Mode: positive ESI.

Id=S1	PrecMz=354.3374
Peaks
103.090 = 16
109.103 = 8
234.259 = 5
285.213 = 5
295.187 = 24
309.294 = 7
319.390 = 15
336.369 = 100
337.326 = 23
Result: Tentative composition C22H44NO2+. Some main peaks are unassigned, so the spectrum may be mixed. tR 8.8 min.

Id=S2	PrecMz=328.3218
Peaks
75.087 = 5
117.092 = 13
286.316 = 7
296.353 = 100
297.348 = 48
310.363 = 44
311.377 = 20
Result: The ion is C20H42NO2+. Some main peaks are unassigned, so the spectrum may be mixed. tR 8.9 min.

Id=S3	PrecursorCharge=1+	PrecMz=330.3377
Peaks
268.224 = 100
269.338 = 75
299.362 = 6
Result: Tentative composition C20H44NO2+. This scan alone may not settle the call. Some main peaks are unassigned, so the spectrum may be mixed. tR 8.9 min.

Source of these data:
Organism or sample type: Homo sapiens
Acquired on: LTQ Orbitrap Velos
Time: 48 h
Material: cells
Strain: HEK293T
Treatment: viral protein ORF3a plasmid
Dataset: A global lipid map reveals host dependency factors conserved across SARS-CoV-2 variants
